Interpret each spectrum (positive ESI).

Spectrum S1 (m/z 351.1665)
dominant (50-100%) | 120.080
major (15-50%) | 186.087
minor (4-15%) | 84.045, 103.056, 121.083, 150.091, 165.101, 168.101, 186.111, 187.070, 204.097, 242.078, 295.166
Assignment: Likely Phe-Gln-Gly, NC(=O)CCC(NC(=O)C(N)Cc1ccccc1)C(=O)NCC(=O)O or a close isomer (C16H22N4O5, [M+H]+). Eluted at 0.6 min.
Peak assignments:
- 84.045 C4H6NO+
- 120.080 C8H10N+
- 150.091 C9H12NO+
- 165.101 C9H13N2O+
- 168.101 C9H14NO2+
- 186.087 C7H12N3O3+
- 187.070 C7H11N2O4+
- 204.097 C7H14N3O4+
- 242.078 C9H12N3O5+
- 295.166 C15H23N2O4+ (loss of CN2O)
Ranked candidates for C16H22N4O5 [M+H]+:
- Phe-Gln-Gly, NC(=O)CCC(NC(=O)C(N)Cc1ccccc1)C(=O)NCC(=O)O: 0.77
- none of these: 0.23

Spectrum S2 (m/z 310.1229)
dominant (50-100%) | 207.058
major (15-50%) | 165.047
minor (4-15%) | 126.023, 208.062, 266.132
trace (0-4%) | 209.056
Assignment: Tentative formulas, best first: C14H20N3O3S+ 0.46. Precursor loses CO2 to 266.132. Eluted at 1.2 min.

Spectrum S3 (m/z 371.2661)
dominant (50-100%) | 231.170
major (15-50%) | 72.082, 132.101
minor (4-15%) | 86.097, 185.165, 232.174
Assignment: Tentative formulas, best first: C18H35N4O4+ 0.47. By mass alone: 86.097 C5H12N+, 72.082 C4H10N+. Eluted at 1.2 min.

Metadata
Source given for the study: food metagenome
Instrument: maXis
Study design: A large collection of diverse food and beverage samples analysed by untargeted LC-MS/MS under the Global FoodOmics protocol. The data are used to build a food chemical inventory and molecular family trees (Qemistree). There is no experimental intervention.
Material: small trout 14
Data set: GFOP - subsets - Qemistree
MassIVE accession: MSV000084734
